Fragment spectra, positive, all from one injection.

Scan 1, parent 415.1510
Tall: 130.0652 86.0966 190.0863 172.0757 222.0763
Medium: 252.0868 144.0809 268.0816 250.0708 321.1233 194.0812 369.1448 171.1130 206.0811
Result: Tentative composition C21H23N2O7+. Observed at 157 s.
Peak assignments: 86.0966 C5H12N+; 130.0652 C9H8N+; 144.0809 C10H10N+; 171.1130 C8H15N2O2+; 172.0757 C11H10NO+; 190.0863 C11H12NO2+; 194.0812 C10H12NO3+; 206.0811 C11H12NO3+; 222.0763 C11H12NO4+; 250.0708 C12H12NO5+; 252.0868 C12H14NO5+; 268.0816 C12H14NO6+; 321.1233 C19H17N2O3+; 369.1448 C20H21N2O5+

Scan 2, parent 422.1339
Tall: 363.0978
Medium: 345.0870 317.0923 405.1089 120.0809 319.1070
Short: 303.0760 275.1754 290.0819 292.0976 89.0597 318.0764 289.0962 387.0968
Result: Tentative composition C22H20N3O6+. Observed at 162 s.
Peak assignments: 120.0809 C8H10N+; 289.0962 C18H13N2O2+; 290.0819 C18H12NO3+; 292.0976 C18H14NO3+; 303.0760 C18H11N2O3+; 317.0923 C19H13N2O3+; 318.0764 C19H12NO4+; 319.1070 C19H15N2O3+; 345.0870 C20H13N2O4+; 363.0978 C20H15N2O5+; 405.1089 C22H17N2O6+

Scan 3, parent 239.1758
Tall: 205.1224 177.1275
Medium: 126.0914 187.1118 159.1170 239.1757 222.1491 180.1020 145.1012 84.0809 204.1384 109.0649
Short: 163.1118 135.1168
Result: Tentative composition C13H23N2O2+. Observed at 167 s.
Peak assignments: 84.0809 C5H10N+; 109.0649 C7H9O+; 126.0914 C7H12NO+; 135.1168 C10H15+; 145.1012 C11H13+; 159.1170 C12H15+; 163.1118 C11H15O+; 177.1275 C12H17O+; 180.1020 C10H14NO2+; 204.1384 C13H18NO+; 222.1491 C13H20NO2+; 239.1757 C13H23N2O2+ precursor

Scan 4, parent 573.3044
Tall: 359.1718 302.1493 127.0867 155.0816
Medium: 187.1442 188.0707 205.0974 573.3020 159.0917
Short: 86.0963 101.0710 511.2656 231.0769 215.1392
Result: Ion C28H41N6O7+, likely [M+H]+ of C28H40N6O7; structure open. Observed at 164 s.
Peak assignments: 86.0963 C5H12N+; 101.0710 C4H9N2O+; 127.0867 C6H11N2O+; 155.0816 C7H11N2O2+; 159.0917 C10H11N2+; 187.1442 C9H19N2O2+; 188.0707 C11H10NO2+; 205.0974 C11H13N2O2+; 215.1392 C10H19N2O3+; 231.0769 C12H11N2O3+; 302.1493 C16H20N3O3+; 359.1718 C18H23N4O4+; 511.2656 C26H35N6O5+; 573.3020 C28H41N6O7+ precursor
Chance of each structure for C28H40N6O7 [M+H]+: CC(C)CC(NC(=O)C(N)C(C)O)C(=O)NCC(=O)N1CCCC1C(=O)NC(Cc1c[nH]c2ccccc12)C(=O)O (in silico) (0.08); CCC(C)C(NC(=O)C(Cc1c[nH]c2ccccc12)NC(=O)C(NC(=O)CNC(=O)C1CCCN1)C(C)O)C(=O)O (0.04); not listed (0.88)

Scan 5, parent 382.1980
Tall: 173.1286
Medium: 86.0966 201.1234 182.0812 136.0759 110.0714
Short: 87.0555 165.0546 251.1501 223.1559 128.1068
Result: Ion C18H28N3O6+, likely [M+H]+ of C18H27N3O6; structure open. Likely class: Polypeptides. Observed at 116 s.
Peak assignments: 86.0966 C5H12N+; 87.0555 C3H7N2O+; 110.0714 C5H8N3+; 128.1068 C7H14NO+; 136.0759 C8H10NO+; 165.0546 C9H9O3+; 173.1286 C8H17N2O2+; 182.0812 C9H12NO3+; 201.1234 C9H17N2O3+; 251.1501 C11H23O6+
Chance of each structure for C18H27N3O6 [M+H]+: Ser-Leu-Tyr, CC(C)CC(NC(=O)C(N)CO)C(=O)NC(Cc1ccc(O)cc1)C(=O)O (0.30); Ser-Ile-Tyr, CCC(C)C(NC(=O)C(N)CO)C(=O)NC(Cc1ccc(O)cc1)C(=O)O (0.12); not listed (0.58)

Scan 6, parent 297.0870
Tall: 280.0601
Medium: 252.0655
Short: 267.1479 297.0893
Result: Tentative composition C16H13N2O4+. Observed at 155 s.
Peak assignments: 252.0655 C15H10NO3+; 280.0601 C16H10NO4+; 297.0893 C16H13N2O4+ precursor

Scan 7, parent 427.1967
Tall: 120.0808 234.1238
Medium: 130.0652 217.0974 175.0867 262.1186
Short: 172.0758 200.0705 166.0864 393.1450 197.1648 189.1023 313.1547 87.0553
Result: [M+H]+ of C22H26N4O5; probably Asn-Phe-Phe, NC(=O)CC(N)C(=O)NC(Cc1ccccc1)C(=O)NC(Cc1ccccc1)C(=O)O or a near isomer. Likely class: Polypeptides. Observed at 161 s.
Peak assignments: 87.0553 C3H7N2O+; 120.0808 C8H10N+; 130.0652 C9H8N+; 166.0864 C9H12NO2+; 172.0758 C11H10NO+; 175.0867 C10H11N2O+; 189.1023 C11H13N2O+; 197.1648 C11H21N2O+; 200.0705 C12H10NO2+; 217.0974 C12H13N2O2+; 234.1238 C12H16N3O2+; 262.1186 C13H16N3O3+; 313.1547 C18H21N2O3+
Chance of each structure for C22H26N4O5 [M+H]+: Asn-Phe-Phe, NC(=O)CC(N)C(=O)NC(Cc1ccccc1)C(=O)NC(Cc1ccccc1)C(=O)O (0.73); not listed (0.27)

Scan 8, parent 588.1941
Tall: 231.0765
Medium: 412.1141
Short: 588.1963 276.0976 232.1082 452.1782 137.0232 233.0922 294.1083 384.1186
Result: Tentative composition C26H30N5O11+. Likely class: Carboxylic acids and derivatives. Observed at 153 s.
Peak assignments: 137.0232 C7H5O3+; 231.0765 C12H11N2O3+; 232.1082 C12H14N3O2+; 276.0976 C13H14N3O4+; 412.1141 C20H18N3O7+; 452.1782 C19H26N5O8+; 588.1963 C26H30N5O11+ precursor

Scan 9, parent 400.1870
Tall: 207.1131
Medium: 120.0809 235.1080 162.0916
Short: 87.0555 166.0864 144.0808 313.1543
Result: [M+H]+ of C21H25N3O5; probably Ser-Phe-Phe, NC(CO)C(=O)NC(Cc1ccccc1)C(=O)NC(Cc1ccccc1)C(=O)O or a near isomer. Observed at 161 s.
Peak assignments: 87.0555 C3H7N2O+; 120.0809 C8H10N+; 144.0808 C10H10N+; 162.0916 C10H12NO+; 166.0864 C9H12NO2+; 207.1131 C11H15N2O2+; 235.1080 C12H15N2O3+
Chance of each structure for C21H25N3O5 [M+H]+: Ser-Phe-Phe, NC(CO)C(=O)NC(Cc1ccccc1)C(=O)NC(Cc1ccccc1)C(=O)O (0.78); not listed (0.22)

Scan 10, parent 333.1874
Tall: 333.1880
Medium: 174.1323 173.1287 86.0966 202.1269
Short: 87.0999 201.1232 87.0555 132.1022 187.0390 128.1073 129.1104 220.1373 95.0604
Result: Low-mass fragments fit 132.1022 C6H14NO2+, 128.1073 C7H14NO+, 87.0555 C3H7N2O+, 86.0966 C5H12N+. Observed at 137 s.

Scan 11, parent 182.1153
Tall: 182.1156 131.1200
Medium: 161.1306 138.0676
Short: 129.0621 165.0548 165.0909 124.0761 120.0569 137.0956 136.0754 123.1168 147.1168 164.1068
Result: Ion formula C8H17NNaO2+; adduct and structure open. This ion alone may not settle the call. Much of the strong signal is not assigned to this ion. Observed at 142 s.

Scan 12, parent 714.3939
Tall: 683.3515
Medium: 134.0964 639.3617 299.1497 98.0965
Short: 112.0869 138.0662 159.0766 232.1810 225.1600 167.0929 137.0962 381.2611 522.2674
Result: Ion C34H52N9O8+, likely [M+H]+ of C34H51N9O8; structure open. Likely class: Peptidomimetics. Observed at 165 s.
Peak assignments: 98.0965 C6H12N+; 112.0869 C5H10N3+; 134.0964 C9H12N+; 137.0962 C9H13O+; 138.0662 C6H8N3O+; 159.0766 C6H11N2O3+; 167.0929 C7H11N4O+; 225.1600 C12H21N2O2+; 232.1810 C14H22N3+; 522.2674 C23H36N7O7+; 639.3617 C32H47N8O6+; 683.3515 C33H47N8O8+
Chance of each structure for C34H51N9O8 [M+H]+: Banyasin A, CCC=CCC1NC(=O)C(C)NC(=O)C(CC(=O)O)NC(=O)C(Cc2ccccc2)N(C)C(=O)C(CCCN=C(N)NC(=O)NC)NC(=O)C1C (0.44); not listed (0.56)

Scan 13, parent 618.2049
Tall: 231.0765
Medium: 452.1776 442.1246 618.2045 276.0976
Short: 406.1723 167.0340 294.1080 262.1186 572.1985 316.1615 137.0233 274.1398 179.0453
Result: Unassigned. Observed at 156 s.

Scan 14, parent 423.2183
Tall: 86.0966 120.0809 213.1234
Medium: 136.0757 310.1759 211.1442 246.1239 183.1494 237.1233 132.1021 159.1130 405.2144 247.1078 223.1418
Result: Low-mass fragments fit 120.0809 C8H10N+, 86.0966 C5H12N+. Observed at 121 s.

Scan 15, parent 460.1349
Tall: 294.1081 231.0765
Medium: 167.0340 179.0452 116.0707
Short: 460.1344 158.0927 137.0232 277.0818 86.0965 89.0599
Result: Formula candidates: C21H22N3O9+ (100% of fragment height). If right, neutral C21H21N3O9, [M+H]+. Under C21H22N3O9+: peaks explained: 294.1081 C13H16N3O5+, 231.0765 C12H11N2O3+, 179.0452 C8H7N2O3+, 167.0340 C8H7O4+, 158.0927 C6H12N3O2+, 116.0707 C5H10NO2+. Observed at 162 s.

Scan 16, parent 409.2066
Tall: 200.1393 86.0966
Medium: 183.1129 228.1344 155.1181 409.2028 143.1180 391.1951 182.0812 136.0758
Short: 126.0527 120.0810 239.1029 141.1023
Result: Tentatively Asn-Leu-Tyr, CC(C)CC(NC(=O)C(N)CC(N)=O)C(=O)NC(Cc1ccc(O)cc1)C(=O)O or a related isomer (C19H28N4O6, [M+H]+). Likely class: Polypeptides. Observed at 115 s.
Peak assignments: 86.0966 C5H12N+; 120.0810 C8H10N+; 136.0758 C8H10NO+; 141.1023 C7H13N2O+; 143.1180 C7H15N2O+; 155.1181 C8H15N2O+; 182.0812 C9H12NO3+; 183.1129 C9H15N2O2+; 200.1393 C9H18N3O2+; 228.1344 C10H18N3O3+; 239.1029 C11H15N2O4+
Chance of each structure for C19H28N4O6 [M+H]+: Asn-Leu-Tyr, CC(C)CC(NC(=O)C(N)CC(N)=O)C(=O)NC(Cc1ccc(O)cc1)C(=O)O (0.09); Asn-Ile-Tyr, CCC(C)C(NC(=O)C(N)CC(N)=O)C(=O)NC(Cc1ccc(O)cc1)C(=O)O (0.07); not listed (0.84)

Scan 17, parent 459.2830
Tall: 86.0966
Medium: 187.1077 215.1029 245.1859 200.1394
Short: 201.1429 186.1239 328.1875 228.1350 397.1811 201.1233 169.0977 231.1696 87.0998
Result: Tentatively CCC(C)C(N)C(=O)NC(CC(C)C)C(=O)NC(CC(=O)O)C(=O)NC(C(=O)O)C(C)C or a related isomer (C21H38N4O7, [M+H]+). Likely class: Polypeptides. Observed at 151 s.
Peak assignments: 86.0966 C5H12N+; 186.1239 C8H16N3O2+; 187.1077 C8H15N2O3+; 200.1394 C9H18N3O2+; 201.1233 C9H17N2O3+; 215.1029 C9H15N2O4+; 228.1350 C10H18N3O3+; 245.1859 C12H25N2O3+; 328.1875 C15H26N3O5+

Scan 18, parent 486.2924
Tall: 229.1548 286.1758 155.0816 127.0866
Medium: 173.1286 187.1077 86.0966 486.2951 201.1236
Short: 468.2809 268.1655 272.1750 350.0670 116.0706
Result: Low-mass fragments fit 116.0706 C5H10NO2+, 86.0966 C5H12N+. Observed at 150 s.

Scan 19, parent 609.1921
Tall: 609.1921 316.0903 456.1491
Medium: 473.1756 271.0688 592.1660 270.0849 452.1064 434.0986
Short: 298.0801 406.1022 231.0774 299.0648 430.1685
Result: Neutral losses: NH3 to 592.1660. Formula candidates: C27H33N2O14+ (96% of fragment height). If right, neutral C27H29NO14, [M+NH4]+. Under C27H33N2O14+: fragment formulas: 592.1660 C27H30NO14+, 473.1756 C20H29N2O11+, 456.1491 C20H26NO11+, 231.0774 C12H11N2O3+. Observed at 145 s.

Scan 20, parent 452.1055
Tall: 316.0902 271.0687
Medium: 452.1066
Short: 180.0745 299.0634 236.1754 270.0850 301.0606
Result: Formula candidates: C15H23N3O11P+ (93% of fragment height). Observed at 152 s.

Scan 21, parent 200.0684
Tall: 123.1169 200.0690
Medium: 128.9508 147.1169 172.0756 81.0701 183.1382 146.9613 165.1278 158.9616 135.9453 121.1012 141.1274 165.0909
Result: Ion formula C10H11NNaO2+; adduct and structure open. This ion alone may not settle the call. Much of the strong signal is not assigned to this ion. Observed at 134 s.

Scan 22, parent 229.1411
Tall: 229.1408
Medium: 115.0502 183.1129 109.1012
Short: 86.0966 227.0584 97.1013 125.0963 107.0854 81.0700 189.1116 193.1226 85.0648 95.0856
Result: Low-mass fragments fit 86.0966 C5H12N+. Observed at 167 s.

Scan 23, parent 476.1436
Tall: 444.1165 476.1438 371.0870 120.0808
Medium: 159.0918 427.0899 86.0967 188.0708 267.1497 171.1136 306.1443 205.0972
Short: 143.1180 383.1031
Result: Neutral losses: CH4O to 444.1165. Low-mass fragments fit 159.0918 C10H11N2+, 120.0808 C8H10N+, 86.0967 C5H12N+. Observed at 162 s.

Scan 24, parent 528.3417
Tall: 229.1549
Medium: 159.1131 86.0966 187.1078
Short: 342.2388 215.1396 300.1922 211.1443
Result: Low-mass fragments fit 159.1131 C7H15N2O2+, 86.0966 C5H12N+. Observed at 168 s.

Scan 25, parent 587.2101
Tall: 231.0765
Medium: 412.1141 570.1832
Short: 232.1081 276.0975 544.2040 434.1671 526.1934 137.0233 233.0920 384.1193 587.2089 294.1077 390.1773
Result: Tentative composition C26H31N6O10+. This ion alone may not settle the call. Observed at 144 s.
Peak assignments: 231.0765 C12H11N2O3+; 232.1081 C12H14N3O2+; 276.0975 C13H14N3O4+; 412.1141 C20H18N3O7+; 434.1671 C19H24N5O7+; 526.1934 C25H28N5O8+; 544.2040 C25H30N5O9+; 570.1832 C26H28N5O10+; 587.2089 C26H31N6O10+ precursor

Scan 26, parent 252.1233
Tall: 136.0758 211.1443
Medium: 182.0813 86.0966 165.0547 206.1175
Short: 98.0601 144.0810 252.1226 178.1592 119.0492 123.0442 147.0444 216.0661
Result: Tentatively Tyr-C4:0, CCCC(=O)NC(Cc1ccc(O)cc1)C(=O)O or a related isomer (C13H17NO4, [M+H]+). Likely class: Carboxylic acids and derivatives. Observed at 132 s.
Peak assignments: 86.0966 C5H12N+; 98.0601 C5H8NO+; 119.0492 C8H7O+; 136.0758 C8H10NO+; 144.0810 C10H10N+; 165.0547 C9H9O3+; 182.0813 C9H12NO3+; 206.1175 C12H16NO2+; 252.1226 C13H18NO4+ precursor
Chance of each structure for C13H17NO4 [M+H]+: Tyr-C4:0, CCCC(=O)NC(Cc1ccc(O)cc1)C(=O)O (0.31); CC(C)C(=O)NC(Cc1ccc(O)cc1)C(=O)O (0.07); not listed (0.62)

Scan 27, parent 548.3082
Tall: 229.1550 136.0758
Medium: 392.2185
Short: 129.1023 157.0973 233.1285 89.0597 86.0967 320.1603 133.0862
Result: Unknown. Observed at 154 s.

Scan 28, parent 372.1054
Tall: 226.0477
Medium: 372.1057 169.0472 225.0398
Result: Ion C17H19NNaO7+, likely [M+Na]+ of C17H19NO7; structure open. Observed at 136 s.
Peak assignments: 169.0472 C6H10NaO4+; 225.0398 C10H9O6+; 226.0477 C11H9NNaO3+; 372.1057 C17H19NNaO7+ precursor

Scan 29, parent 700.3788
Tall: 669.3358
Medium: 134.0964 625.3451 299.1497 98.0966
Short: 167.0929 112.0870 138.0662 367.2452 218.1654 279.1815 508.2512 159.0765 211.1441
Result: Tentative composition C33H50N9O8+. Observed at 168 s.
Peak assignments: 98.0966 C6H12N+; 112.0870 C5H10N3+; 134.0964 C9H12N+; 138.0662 C6H8N3O+; 159.0765 C6H11N2O3+; 167.0929 C7H11N4O+; 211.1441 C11H19N2O2+; 218.1654 C13H20N3+; 508.2512 C22H34N7O7+; 625.3451 C31H45N8O6+; 669.3358 C32H45N8O8+

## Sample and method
Source: Amycolatopsis
Acquired on: Q-Exactive
Study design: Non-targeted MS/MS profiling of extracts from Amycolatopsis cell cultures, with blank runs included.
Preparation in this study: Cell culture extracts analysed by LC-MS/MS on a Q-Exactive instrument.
Material: cell culture extract
Method: Q-Exactive LC-MS/MS
Title: Amycolatopsis Extracts
